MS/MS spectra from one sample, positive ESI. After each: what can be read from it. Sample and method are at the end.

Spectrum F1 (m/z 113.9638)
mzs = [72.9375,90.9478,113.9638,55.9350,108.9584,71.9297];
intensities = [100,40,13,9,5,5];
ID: Reads as inorganic or metal-containing ion. (p = 0.80). RT 2 s.

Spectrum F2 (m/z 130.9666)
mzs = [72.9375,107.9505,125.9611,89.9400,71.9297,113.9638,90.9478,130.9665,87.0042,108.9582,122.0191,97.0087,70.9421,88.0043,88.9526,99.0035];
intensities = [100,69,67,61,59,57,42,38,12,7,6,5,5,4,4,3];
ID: Reads as inorganic or metal-containing ion. (p = 0.80). RT 3 s.

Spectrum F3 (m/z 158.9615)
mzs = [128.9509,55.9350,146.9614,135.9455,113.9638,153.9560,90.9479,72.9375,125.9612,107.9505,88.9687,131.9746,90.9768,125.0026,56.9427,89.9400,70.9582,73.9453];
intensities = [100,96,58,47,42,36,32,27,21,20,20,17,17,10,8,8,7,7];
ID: Reads as inorganic or metal-containing ion. (p = 0.80). RT 3 s.

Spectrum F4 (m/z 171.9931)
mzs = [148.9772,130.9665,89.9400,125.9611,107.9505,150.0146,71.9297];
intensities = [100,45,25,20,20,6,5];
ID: Reads as inorganic or metal-containing ion. (p = 0.80). RT 4 s.

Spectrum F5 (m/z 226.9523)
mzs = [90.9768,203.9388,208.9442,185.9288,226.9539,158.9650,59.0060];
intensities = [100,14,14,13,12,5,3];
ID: Reads as inorganic or metal-containing ion. (p = 0.80). RT 4 s.

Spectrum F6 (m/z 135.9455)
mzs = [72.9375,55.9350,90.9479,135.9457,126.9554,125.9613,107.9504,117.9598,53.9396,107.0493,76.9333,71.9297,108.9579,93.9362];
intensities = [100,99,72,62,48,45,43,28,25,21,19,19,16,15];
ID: Reads as inorganic or metal-containing ion. (p = 0.80). RT 5 s.

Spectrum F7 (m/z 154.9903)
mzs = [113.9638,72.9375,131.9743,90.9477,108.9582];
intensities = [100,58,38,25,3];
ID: Reads as inorganic or metal-containing ion. (p = 0.80). RT 7 s.

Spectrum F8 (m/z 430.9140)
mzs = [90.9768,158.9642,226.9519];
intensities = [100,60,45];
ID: Reads as salt cluster ion (C6H6O12Na7+). (p = 0.84). RT 15 s.

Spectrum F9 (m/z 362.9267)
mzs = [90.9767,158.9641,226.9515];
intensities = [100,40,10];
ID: Reads as salt cluster ion (C5H5O10Na6+). (p = 0.94). RT 15 s.

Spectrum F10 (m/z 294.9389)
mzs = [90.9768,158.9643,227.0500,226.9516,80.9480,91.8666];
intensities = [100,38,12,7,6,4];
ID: Reads as inorganic or metal-containing ion. (p = 0.80). RT 16 s.

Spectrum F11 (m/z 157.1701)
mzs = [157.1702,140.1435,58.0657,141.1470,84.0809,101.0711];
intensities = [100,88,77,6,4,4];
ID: [M+H]+ of C9H20N2; best candidate, uncertain: 4-Amino-2,2,6,6-tetramethylpyridine, CC1(C)CC(N)CC(C)(C)N1. Class: Piperidines. (p = 0.65). RT 17 s.
Possible structures for C9H20N2 [M+H]+ (probability): 4-Amino-2,2,6,6-tetramethylpyridine, CC1(C)CC(N)CC(C)(C)N1: 0.65; not listed: 0.35
Peaks: 58.0657 C3H8N+; 84.0809 C5H10N+; 140.1435 C9H18N+; 157.1702 C9H21N2+ precursor

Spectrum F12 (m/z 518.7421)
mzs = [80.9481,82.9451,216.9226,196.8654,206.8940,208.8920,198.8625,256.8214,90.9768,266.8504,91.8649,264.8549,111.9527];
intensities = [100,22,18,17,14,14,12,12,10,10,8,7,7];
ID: Reads as inorganic or metal-containing ion. (p = 0.80). RT 18 s.

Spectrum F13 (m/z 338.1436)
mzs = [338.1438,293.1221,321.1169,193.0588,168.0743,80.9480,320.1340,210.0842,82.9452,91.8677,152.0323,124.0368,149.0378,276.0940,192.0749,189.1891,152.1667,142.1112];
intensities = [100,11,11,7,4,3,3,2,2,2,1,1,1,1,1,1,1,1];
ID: Likely N2-Acetyl-glutaminyl-glutamamide, CC(=O)NC(CCC(N)=O)C(=O)NC(CCC(N)=O)C(N)=O or a close isomer (C12H21N5O5, [M+Na]+). (p = 0.75). RT 18 s.
Possible structures for C12H21N5O5 [M+Na]+ (probability): N2-Acetyl-glutaminyl-glutamamide, CC(=O)NC(CCC(N)=O)C(=O)NC(CCC(N)=O)C(N)=O: 0.75; not listed: 0.25
Peaks: 124.0368 C4H7NNaO2+; 152.0323 C5H7NNaO3+; 168.0743 C5H11N3NaO2+; 192.0749 C7H11N3NaO2+; 193.0588 C7H10N2NaO3+; 293.1221 C11H18N4NaO4+; 320.1340 C12H19N5NaO4+; 321.1169 C12H18N4NaO5+; 338.1438 C12H21N5NaO5+ precursor

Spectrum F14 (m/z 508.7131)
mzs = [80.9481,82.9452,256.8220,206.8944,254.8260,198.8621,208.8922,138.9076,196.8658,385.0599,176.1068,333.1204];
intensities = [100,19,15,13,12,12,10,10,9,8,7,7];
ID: Reads as inorganic or metal-containing ion. (p = 0.80). RT 18 s.

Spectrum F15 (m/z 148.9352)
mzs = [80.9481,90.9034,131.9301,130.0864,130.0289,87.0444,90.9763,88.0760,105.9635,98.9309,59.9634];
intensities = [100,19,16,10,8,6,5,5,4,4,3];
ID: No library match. Formula: undetermined. RT 19 s.

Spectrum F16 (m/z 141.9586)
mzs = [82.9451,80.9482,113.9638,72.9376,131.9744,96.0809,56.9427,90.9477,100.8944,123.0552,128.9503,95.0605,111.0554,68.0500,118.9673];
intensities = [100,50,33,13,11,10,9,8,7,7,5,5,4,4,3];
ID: Reads as inorganic or metal-containing ion. (p = 0.80). RT 19 s.

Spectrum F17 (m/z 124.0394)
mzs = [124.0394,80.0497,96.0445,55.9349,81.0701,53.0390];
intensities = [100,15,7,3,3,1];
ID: Likely nicotinic acid, O=C(O)c1cccnc1 (C6H5NO2, [M+H]+). Class: Pyridines and derivatives. (p = 0.75). RT 20 s.
Possible structures for C6H5NO2 [M+H]+ (probability): nicotinic acid, O=C(O)c1cccnc1: 0.75; Isonicotinic acid, O=C(O)c1ccncc1: 0.09; 1,4-dihydrofuro[3,4-b]pyrrol-6-one, O=C1OCc2cc[nH]c21: 0.05; not listed: 0.11
Peaks: 53.0390 C4H5+; 80.0497 C5H6N+; 96.0445 C5H6NO+; 124.0394 C6H6NO2+ precursor

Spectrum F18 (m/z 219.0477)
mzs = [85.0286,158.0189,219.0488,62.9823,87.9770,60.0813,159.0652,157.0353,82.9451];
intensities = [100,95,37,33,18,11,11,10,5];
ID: Best ion formula, uncertain: C6H12NaO7+. This scan alone may not settle the call. (p = 0.73). RT 20 s.
Possible structures for C6H12O7 [M+Na]+ (probability): Gluconic acid, O=C(O)C(O)C(O)C(O)C(O)CO: 0.11; not listed: 0.89
Peaks: 85.0286 C4H5O2+; 157.0353 C3H9O7+; 219.0488 C6H12NaO7+ precursor

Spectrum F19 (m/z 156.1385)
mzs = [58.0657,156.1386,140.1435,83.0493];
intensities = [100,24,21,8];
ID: Likely Triacetonamine, CC1(C)CC(=O)CC(C)(C)N1 (C9H17NO, [M+H]+). Class: Piperidines. (p = 0.84). RT 21 s.
Possible structures for C9H17NO [M+H]+ (probability): Triacetonamine, CC1(C)CC(=O)CC(C)(C)N1: 0.84; not listed: 0.16
Peaks: 58.0657 C3H8N+; 83.0493 C5H7O+; 156.1386 C9H18NO+ precursor

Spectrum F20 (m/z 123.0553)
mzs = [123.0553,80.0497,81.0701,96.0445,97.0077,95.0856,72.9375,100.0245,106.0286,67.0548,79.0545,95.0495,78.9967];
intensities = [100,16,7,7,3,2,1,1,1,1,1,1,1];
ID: Likely Nicotinamide, NC(=O)c1cccnc1 (C6H6N2O, [M+H]+). Class: Pyridines and derivatives. (p = 0.78). RT 21 s.
Possible structures for C6H6N2O [M+H]+ (probability): Nicotinamide, NC(=O)c1cccnc1: 0.78; not listed: 0.22
Peaks: 67.0548 C5H7+; 80.0497 C5H6N+; 96.0445 C5H6NO+; 106.0286 C6H4NO+; 123.0553 C6H7N2O+ precursor

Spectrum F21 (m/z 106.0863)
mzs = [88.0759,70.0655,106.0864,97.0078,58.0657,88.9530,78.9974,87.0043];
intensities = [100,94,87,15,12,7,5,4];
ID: Likely Diethanolamine, OCCNCCO (C4H11NO2, [M+H]+). Class: Organonitrogen compounds. (p = 0.80). RT 21 s.
Possible structures for C4H11NO2 [M+H]+ (probability): Diethanolamine, OCCNCCO: 0.80; not listed: 0.20
Peaks: 58.0657 C3H8N+; 70.0655 C4H8N+; 88.0759 C4H10NO+; 106.0864 C4H12NO2+ precursor

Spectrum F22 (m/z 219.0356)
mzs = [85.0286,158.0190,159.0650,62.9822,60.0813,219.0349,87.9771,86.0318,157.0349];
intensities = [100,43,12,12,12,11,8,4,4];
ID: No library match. Formula: undetermined. RT 22 s.

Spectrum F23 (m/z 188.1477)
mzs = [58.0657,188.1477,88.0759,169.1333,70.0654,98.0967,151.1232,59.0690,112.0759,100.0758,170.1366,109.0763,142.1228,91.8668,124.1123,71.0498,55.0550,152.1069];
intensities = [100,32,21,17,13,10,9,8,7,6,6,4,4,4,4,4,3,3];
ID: Composition C9H19N2O2+; not identified further. The selected precursor is its M+1 isotope peak. (p = 0.97). RT 22 s.

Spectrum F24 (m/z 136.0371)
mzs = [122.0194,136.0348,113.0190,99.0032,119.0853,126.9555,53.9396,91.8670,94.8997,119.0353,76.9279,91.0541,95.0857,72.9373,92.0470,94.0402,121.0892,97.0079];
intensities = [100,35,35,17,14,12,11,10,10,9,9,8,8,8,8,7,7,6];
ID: Composition C5H7NNaO2+; not identified further. This ion alone may not settle the call. RT 23 s.

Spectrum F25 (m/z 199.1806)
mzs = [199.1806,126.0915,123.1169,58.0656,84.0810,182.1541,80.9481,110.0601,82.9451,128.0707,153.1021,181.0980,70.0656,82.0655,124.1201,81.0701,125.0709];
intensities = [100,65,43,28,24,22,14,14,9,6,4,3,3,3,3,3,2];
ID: Likely N-(2,2,6,6-tetramethylpiperidin-4-yl)acetamide, CC(=O)NC1CC(C)(C)NC(C)(C)C1 (C11H22N2O, [M+H]+). Class: Piperidines. (p = 0.73). RT 24 s.
Possible structures for C11H22N2O [M+H]+ (probability): N-(2,2,6,6-tetramethylpiperidin-4-yl)acetamide, CC(=O)NC1CC(C)(C)NC(C)(C)C1: 0.73; not listed: 0.27
Peaks: 58.0656 C3H8N+; 70.0656 C4H8N+; 81.0701 C6H9+; 82.0655 C5H8N+; 84.0810 C5H10N+ tetrahydropyridinium (piperidine type); 123.1169 C9H15+; 126.0915 C7H12NO+; 182.1541 C11H20NO+; 199.1806 C11H23N2O+ precursor

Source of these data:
Source: Pseudomonas psychrophila
Acquired on: Q Exactive
Study design: Extracts of Pseudomonas psychrophila isolates from cheese were profiled by untargeted LC-MS/MS. Some cultures were grown with added iron (3 mM Fe), alongside blanks and standard mixes.
Preparation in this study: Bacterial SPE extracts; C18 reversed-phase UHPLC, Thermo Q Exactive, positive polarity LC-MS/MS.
Method: C18 RP, positive, Q Exactive
Project: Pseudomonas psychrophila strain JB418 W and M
